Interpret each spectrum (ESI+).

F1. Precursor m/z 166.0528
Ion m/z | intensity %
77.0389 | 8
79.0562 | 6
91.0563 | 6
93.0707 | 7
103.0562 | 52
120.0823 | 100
Best ion formula, uncertain: C5H12NO3S+. Much of the strong signal is not assigned to this ion. tR 3.9 min.

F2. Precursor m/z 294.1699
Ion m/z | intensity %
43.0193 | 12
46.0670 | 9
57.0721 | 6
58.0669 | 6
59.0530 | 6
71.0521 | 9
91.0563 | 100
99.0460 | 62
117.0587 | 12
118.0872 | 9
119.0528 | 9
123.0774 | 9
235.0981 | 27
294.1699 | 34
Best ion formula, uncertain: C16H24NO4+. Estimated probability 0.59. tR 3.9 min.
Fragment ions: m/z 294.1699 C16H24NO4+ precursor; m/z 235.0981 C13H15O4+; m/z 118.0872 C5H12NO2+; m/z 99.0460 C5H7O2+; m/z 91.0563 C7H7+; m/z 58.0669 C3H8N+; m/z 46.0670 C2H8N+; m/z 43.0193 C2H3O+

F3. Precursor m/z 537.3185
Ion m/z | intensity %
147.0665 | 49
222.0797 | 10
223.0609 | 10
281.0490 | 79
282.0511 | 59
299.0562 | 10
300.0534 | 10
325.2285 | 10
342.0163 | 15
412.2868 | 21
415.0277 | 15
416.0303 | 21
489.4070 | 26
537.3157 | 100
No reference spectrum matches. No formula scored well. tR 3.9 min.

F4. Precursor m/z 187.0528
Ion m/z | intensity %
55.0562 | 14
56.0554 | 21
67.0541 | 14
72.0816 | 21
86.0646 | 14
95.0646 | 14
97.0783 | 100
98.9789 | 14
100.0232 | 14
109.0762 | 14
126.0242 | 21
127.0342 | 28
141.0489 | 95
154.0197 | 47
Best ion formula, uncertain: C7H11N2O2S+. Estimated probability 0.82. tR 3.9 min.
Fragment ions: m/z 141.0489 C6H9N2S+; m/z 127.0342 C5H7N2S+; m/z 109.0762 C6H9N2+; m/z 100.0232 C4H6NS+; m/z 97.0783 C5H9N2+; m/z 72.0816 C4H10N+; m/z 67.0541 C5H7+; m/z 55.0562 C4H7+

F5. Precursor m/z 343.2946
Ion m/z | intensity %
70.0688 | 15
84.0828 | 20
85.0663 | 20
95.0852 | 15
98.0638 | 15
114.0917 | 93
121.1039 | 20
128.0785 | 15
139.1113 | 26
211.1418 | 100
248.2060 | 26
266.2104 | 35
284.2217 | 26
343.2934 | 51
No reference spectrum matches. No formula scored well. By mass alone: 84.0828 C5H10N+. Often a marker: 84.0828 (lysine or pipecolate immonium); isomers are possible. tR 3.9 min.

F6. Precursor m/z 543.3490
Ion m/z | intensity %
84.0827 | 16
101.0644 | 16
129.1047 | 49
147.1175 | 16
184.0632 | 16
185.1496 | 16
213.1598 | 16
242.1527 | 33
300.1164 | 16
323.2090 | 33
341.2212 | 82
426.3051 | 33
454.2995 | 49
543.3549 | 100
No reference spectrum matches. No formula scored well. By mass alone: 129.1047 C6H13N2O+, 84.0827 C5H10N+. Often a marker: 84.0827 (lysine or pipecolate immonium); isomers are possible. tR 3.8 min.

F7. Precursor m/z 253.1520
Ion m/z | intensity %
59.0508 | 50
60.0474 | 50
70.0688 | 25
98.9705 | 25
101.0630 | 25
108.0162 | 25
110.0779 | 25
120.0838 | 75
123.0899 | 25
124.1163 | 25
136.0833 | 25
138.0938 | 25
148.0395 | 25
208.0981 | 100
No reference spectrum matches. No formula scored well. Mass differences fit C2H7N to 208.0981. By mass alone: 59.0508 C3H7O+. tR 3.9 min.

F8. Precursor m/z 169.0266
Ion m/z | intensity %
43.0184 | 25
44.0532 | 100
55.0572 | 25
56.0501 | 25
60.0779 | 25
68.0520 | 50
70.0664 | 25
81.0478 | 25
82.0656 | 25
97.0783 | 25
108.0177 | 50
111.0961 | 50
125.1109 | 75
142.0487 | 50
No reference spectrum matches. No formula scored well. By mass alone: 43.0184 C2H3O+. tR 3.9 min.

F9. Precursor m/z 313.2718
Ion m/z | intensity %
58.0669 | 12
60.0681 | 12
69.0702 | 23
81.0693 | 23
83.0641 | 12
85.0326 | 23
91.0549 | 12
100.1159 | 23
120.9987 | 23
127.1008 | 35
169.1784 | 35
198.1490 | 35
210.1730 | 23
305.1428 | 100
Best ion formula, uncertain: C19H37O3+. Possibly formed in the source. Much of the strong signal is not assigned to this ion. tR 3.9 min.

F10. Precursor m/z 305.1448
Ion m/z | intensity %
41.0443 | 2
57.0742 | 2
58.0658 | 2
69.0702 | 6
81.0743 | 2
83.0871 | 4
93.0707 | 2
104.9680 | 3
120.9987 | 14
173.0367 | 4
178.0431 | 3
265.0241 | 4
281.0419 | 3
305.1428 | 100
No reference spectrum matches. No formula scored well. By mass alone: 93.0707 C7H9+, 83.0871 C6H11+, 69.0702 C5H9+, 58.0658 C3H8N+. tR 3.9 min.

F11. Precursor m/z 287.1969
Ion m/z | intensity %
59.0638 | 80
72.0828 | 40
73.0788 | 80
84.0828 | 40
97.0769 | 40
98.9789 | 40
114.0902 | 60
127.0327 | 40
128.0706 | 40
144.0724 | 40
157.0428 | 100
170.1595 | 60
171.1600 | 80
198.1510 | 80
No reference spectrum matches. No formula scored well. By mass alone: 97.0769 C5H9N2+, 84.0828 C5H10N+, 72.0828 C4H10N+. Often a marker: 84.0828 (lysine or pipecolate immonium); isomers are possible. tR 3.9 min.

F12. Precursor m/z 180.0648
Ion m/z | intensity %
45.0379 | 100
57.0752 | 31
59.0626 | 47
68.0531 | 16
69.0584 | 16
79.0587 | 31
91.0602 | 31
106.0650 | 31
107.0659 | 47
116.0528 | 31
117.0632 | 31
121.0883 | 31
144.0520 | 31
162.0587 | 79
Best ion formula, uncertain: C9H10NO3+. Much of the strong signal is not assigned to this ion. tR 3.8 min.

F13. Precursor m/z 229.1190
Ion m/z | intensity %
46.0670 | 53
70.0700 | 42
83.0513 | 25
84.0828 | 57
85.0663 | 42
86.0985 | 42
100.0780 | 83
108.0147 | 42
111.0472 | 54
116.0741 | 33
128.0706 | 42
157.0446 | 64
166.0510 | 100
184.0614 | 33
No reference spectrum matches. No formula scored well. Mass differences fit C5H7NO3 to 100.0780. By mass alone: 100.0780 C5H10NO+, 86.0985 C5H12N+, 84.0828 C5H10N+, 83.0513 C5H7O+, 46.0670 C2H8N+. Often a marker: 86.0985 (leucine or isoleucine immonium), 84.0828 (lysine or pipecolate immonium); isomers are possible. tR 3.9 min.

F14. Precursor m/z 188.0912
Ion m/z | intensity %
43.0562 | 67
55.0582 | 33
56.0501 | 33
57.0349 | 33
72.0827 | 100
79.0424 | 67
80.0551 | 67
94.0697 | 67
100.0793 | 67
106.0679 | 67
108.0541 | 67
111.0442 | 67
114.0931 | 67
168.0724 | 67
Best ion formula, uncertain: C8H14NO4+. This spectrum alone may not be enough to confirm it. Much of the strong signal is not assigned to this ion. tR 3.8 min.

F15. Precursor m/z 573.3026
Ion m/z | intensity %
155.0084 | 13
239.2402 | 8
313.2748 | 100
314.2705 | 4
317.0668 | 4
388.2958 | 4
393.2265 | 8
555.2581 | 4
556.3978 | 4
A weak lead: LPI 16:0, C25H49O12P, [M+H]+. Estimated probability 0.58. tR 3.9 min.
Fragment ions: m/z 393.2265 C22H33O6+; m/z 317.0668 C9H18O10P+; m/z 313.2748 C19H37O3+; m/z 239.2402 C16H31O+

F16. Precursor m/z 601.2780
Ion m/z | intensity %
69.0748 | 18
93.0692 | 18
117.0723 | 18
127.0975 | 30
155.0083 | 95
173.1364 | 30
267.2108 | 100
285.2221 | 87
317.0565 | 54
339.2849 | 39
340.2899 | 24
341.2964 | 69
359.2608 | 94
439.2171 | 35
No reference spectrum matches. No formula scored well. tR 3.8 min.

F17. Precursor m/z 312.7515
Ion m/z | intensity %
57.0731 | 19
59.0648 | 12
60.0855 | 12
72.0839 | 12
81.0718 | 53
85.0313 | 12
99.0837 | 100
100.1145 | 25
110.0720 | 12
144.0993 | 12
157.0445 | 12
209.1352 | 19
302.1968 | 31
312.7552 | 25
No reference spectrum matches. No formula scored well. By mass alone: 81.0718 C6H9+. The spectrum may be mixed. tR 3.9 min.

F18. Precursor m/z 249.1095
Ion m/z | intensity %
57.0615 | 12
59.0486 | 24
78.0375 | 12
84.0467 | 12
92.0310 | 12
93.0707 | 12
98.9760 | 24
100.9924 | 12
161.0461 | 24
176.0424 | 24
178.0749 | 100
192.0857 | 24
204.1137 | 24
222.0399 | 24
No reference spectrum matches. No formula scored well. By mass alone: 93.0707 C7H9+, 59.0486 C3H7O+. tR 3.9 min.

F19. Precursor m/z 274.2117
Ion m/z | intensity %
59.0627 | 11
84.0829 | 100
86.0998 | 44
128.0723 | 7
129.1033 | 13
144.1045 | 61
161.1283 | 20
Ion C13H28N3O3+, likely [M+H]+ of C13H27N3O3; structure open. Likely class: Carboxylic acids and derivatives. Estimated probability 0.79. tR 4.0 min.
Fragment ions: m/z 161.1283 C7H17N2O2+; m/z 144.1045 C7H14NO2+; m/z 129.1033 C6H13N2O+; m/z 128.0723 C6H10NO2+; m/z 84.0829 C5H10N+

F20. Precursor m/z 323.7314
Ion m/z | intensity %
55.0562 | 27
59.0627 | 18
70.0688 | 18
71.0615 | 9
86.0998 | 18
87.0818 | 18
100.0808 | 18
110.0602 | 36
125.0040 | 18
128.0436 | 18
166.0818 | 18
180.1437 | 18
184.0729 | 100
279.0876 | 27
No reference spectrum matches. No formula scored well. By mass alone: 71.0615 C3H7N2+, 55.0562 C4H7+. The spectrum may be mixed. tR 3.9 min.

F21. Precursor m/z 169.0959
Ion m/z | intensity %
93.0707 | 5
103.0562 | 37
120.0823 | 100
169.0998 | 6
Best ion formula, uncertain: C8H13N2O2+. Much of the strong signal is not assigned to this ion. tR 3.9 min.

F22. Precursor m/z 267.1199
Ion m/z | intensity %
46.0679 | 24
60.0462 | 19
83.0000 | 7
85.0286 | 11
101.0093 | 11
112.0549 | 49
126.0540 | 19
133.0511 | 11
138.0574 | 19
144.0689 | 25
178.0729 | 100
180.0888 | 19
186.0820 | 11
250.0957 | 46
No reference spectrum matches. No formula scored well. Mass differences fit NH3 to 250.0957. By mass alone: 60.0462 C2H6NO+. tR 3.8 min.

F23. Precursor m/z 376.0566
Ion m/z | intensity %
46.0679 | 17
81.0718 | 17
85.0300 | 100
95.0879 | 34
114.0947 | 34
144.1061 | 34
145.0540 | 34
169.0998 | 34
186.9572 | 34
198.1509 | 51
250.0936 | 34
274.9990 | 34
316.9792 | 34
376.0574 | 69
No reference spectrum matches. No formula scored well. By mass alone: 85.0300 C4H5O2+, 81.0718 C6H9+. tR 3.9 min.

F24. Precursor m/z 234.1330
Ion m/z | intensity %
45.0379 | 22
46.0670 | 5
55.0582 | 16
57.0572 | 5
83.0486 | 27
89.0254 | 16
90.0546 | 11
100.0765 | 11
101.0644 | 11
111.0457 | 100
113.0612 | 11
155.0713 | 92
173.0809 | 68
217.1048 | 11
Best ion formula, uncertain: C10H20NO5+. Estimated probability 0.83. tR 3.8 min.
Possible structures for C10H16O5 [M+NH4]+ (probability): Lactone G (AA-DEG), O=C1CCCCC(=O)OCCOCCO1 (0.15); none of these (0.85)
Fragment ions: m/z 173.0809 C8H13O4+; m/z 155.0713 C8H11O3+; m/z 113.0612 C6H9O2+; m/z 111.0457 C6H7O2+; m/z 100.0765 C5H10NO+; m/z 90.0546 C3H8NO2+; m/z 89.0254 C3H5O3+; m/z 83.0486 C5H7O+; m/z 46.0670 C2H8N+

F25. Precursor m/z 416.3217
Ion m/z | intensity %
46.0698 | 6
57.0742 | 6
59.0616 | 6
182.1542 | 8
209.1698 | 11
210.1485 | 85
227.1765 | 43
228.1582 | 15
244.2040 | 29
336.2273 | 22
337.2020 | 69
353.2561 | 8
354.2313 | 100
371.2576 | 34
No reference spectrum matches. No formula scored well. By mass alone: 59.0616 C2H7N2+. tR 3.9 min.

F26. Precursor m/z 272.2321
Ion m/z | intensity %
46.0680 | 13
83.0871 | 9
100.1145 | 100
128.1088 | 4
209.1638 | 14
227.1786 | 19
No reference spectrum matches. No formula scored well. Mass differences fit C2H7N to 227.1786. tR 3.9 min.

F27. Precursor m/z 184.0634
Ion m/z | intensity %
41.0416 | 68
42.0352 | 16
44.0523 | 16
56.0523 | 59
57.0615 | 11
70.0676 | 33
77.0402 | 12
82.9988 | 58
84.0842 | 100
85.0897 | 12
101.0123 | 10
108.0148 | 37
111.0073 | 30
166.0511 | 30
Best ion formula, uncertain: C5H14NO4S+. Another ion of the same compound would help confirm this. Much of the strong signal is not assigned to this ion. tR 4.0 min.

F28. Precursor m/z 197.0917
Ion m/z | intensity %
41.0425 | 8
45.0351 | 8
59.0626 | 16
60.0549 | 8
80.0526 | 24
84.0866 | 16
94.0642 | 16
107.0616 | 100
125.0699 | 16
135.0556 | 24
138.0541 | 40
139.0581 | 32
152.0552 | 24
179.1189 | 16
Best ion formula, uncertain: C9H13N2O3+. tR 3.8 min.

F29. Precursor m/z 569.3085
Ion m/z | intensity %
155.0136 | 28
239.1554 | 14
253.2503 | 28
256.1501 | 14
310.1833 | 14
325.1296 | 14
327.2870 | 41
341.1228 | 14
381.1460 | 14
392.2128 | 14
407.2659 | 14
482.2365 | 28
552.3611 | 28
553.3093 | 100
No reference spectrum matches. No formula scored well. tR 3.9 min.

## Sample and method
Organism: Haliotis discus hannai
MS platform: ABI Sciex 5600 TripleTOF
Method: positive ion mode, HILIC
Material: hepatopancreas
Treatment: 31 °C acute heat for 3 hours
Acclimation: 30 °C for 62 days
Sample metadata: chromatography: HILIC; Acquity UPLC BEH Amide (100 x 2.1mm, 1.7µm); heat exposure: group H exposure to 31°C for 3hours
Study: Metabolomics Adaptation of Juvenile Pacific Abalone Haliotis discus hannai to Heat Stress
